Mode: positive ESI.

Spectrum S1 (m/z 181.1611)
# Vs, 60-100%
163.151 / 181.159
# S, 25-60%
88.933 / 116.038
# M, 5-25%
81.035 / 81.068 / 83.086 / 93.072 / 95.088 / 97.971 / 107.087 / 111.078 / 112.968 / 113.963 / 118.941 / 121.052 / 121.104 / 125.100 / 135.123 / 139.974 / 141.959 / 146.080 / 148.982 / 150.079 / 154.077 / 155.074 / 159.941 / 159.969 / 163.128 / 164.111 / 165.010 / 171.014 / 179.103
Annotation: Mass differences fit H2O to 163.151. Low-mass fragments fit 107.087 C8H11+, 83.086 C6H11+. Eluted at 4.6 min.

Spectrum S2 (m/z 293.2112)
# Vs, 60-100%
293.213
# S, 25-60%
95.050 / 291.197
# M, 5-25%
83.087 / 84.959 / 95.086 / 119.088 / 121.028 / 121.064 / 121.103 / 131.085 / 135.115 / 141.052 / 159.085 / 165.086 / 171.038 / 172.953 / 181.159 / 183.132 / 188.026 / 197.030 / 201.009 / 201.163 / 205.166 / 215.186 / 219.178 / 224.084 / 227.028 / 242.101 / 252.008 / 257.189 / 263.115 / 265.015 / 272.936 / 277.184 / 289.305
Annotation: Tentative composition C18H29O3+. Eluted at 4.4 min.

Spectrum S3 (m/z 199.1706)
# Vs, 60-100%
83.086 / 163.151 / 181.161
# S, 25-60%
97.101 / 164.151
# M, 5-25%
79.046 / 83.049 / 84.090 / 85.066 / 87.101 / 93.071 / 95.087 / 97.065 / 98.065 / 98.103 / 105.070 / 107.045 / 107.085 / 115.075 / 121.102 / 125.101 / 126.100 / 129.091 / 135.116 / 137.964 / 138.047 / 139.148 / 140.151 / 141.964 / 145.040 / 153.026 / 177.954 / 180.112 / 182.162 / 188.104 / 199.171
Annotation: Tentative composition C12H23O2+. This ion alone may not settle the call. Eluted at 4.6 min.

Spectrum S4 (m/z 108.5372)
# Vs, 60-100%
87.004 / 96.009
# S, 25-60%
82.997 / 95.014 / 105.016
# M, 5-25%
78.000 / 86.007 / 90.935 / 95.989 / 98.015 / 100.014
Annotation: Unknown. Eluted at 4.9 min.

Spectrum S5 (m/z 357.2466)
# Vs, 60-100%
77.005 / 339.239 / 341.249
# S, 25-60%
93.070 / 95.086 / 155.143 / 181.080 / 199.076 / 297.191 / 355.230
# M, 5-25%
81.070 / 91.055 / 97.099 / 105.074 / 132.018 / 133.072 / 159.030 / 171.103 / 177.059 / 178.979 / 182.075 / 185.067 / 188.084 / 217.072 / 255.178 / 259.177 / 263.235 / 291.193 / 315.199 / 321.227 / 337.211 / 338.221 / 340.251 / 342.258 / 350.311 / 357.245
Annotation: Mass differences fit C3H6 to 315.199. Low-mass fragments fit 171.103 C9H15O3+, 95.086 C7H11+, 93.070 C7H9+, 91.055 C7H7+, 81.070 C6H9+. Often a marker: 91.055 (benzyl or tropylium); isomers are possible. Eluted at 4.7 min.

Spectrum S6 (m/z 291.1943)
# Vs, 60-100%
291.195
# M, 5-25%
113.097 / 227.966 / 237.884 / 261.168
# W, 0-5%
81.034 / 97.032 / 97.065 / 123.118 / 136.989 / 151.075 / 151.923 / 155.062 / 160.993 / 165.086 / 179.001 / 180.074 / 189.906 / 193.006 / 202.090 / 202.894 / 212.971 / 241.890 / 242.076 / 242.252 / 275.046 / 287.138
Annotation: Tentative composition C16H28NaO3+. This ion alone may not settle the call. Eluted at 4.8 min.

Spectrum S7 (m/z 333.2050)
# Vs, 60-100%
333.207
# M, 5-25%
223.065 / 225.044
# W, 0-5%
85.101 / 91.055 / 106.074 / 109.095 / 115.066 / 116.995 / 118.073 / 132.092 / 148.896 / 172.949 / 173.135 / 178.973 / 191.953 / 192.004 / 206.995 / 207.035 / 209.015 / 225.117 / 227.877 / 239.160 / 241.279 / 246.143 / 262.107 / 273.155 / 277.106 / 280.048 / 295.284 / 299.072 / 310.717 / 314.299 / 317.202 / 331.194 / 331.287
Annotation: Low-mass fragments fit 91.055 C7H7+, 85.101 C6H13+. Often a marker: 91.055 (benzyl or tropylium); isomers are possible. Eluted at 4.9 min.

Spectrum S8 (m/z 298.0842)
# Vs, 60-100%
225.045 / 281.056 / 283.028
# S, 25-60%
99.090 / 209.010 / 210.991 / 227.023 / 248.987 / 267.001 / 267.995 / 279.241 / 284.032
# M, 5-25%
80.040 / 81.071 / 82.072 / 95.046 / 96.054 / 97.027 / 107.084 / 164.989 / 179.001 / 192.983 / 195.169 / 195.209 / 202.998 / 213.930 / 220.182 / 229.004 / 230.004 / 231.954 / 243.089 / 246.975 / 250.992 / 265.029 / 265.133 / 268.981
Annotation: Mass differences fit NH3 to 281.056. Low-mass fragments fit 81.071 C6H9+. Eluted at 5.0 min.

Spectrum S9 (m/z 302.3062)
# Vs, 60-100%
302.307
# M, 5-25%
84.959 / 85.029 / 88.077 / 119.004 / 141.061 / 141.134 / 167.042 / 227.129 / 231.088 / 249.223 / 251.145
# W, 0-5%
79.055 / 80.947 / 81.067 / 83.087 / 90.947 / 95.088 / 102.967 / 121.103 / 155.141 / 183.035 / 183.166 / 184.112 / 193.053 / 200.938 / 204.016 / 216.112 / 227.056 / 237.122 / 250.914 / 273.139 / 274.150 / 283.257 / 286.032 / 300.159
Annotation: Tentative composition C18H40NO2+. Eluted at 4.6 min.

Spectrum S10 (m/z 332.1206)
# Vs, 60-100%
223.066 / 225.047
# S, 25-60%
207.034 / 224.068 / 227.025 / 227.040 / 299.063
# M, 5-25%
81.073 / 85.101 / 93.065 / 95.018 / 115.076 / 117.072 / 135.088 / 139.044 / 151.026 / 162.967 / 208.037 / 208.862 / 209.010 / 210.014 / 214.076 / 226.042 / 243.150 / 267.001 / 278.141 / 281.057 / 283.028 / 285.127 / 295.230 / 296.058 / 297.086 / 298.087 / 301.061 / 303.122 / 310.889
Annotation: Low-mass fragments fit 115.076 C6H11O2+, 85.101 C6H13+. Eluted at 5.0 min.

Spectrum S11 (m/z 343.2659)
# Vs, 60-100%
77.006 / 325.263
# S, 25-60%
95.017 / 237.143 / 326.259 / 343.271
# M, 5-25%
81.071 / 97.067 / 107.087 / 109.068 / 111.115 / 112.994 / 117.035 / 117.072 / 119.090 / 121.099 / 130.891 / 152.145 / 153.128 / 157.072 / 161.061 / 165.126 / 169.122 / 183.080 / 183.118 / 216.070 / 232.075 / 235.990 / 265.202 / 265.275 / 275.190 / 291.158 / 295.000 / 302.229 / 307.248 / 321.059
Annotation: Low-mass fragments fit 153.128 C10H17O+, 107.087 C8H11+, 81.071 C6H9+. Eluted at 4.3 min.

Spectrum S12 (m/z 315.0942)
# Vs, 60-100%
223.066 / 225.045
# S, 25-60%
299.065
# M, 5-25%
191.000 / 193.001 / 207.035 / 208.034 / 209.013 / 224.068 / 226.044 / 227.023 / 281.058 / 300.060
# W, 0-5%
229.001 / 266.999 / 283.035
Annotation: Likely siloxane background ion. Eluted at 5.0 min.

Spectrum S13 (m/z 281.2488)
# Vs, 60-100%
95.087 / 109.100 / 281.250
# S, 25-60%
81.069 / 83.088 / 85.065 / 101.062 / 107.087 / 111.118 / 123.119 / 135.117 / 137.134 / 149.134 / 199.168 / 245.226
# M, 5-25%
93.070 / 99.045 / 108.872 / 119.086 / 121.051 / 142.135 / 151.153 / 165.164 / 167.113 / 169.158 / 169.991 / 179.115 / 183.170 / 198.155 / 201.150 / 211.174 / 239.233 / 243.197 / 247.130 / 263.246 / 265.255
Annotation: Ion formula C18H33O2+; adduct and structure open. Some main peaks are unassigned, so the spectrum may be mixed. Eluted at 5.0 min.

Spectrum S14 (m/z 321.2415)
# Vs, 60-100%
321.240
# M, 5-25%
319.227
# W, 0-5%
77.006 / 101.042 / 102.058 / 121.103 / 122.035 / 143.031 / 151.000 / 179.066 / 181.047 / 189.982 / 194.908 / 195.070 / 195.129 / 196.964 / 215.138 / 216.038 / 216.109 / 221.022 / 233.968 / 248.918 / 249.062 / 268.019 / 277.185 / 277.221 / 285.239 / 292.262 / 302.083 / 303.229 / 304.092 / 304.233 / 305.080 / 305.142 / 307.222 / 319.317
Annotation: Tentative composition C18H34NaO3+. This ion alone may not settle the call. Eluted at 5.0 min.

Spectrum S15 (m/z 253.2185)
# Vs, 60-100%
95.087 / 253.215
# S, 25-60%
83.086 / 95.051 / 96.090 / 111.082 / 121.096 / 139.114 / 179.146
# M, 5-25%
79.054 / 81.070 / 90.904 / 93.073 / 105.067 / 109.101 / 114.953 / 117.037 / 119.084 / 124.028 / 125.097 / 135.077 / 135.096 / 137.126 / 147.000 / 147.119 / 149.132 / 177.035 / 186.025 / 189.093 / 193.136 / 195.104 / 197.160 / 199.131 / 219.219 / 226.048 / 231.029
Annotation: Low-mass fragments fit 125.097 C8H13O+, 95.087 C7H11+, 83.086 C6H11+. Eluted at 4.5 min.

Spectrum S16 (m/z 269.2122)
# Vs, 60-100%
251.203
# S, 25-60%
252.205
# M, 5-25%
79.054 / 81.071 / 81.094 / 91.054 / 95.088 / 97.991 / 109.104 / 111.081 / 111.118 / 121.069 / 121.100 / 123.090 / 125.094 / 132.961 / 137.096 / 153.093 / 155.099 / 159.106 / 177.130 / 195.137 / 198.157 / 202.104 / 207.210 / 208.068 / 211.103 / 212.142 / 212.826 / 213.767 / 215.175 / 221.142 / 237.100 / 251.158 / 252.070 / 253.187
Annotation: Tentative composition C16H29O3+. Some main peaks are unassigned, so the spectrum may be mixed. Eluted at 4.8 min.

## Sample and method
Mass spectrometer: maXis
Study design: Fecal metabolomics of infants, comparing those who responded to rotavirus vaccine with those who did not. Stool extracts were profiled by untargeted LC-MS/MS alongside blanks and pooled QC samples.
Run type: blank
Study: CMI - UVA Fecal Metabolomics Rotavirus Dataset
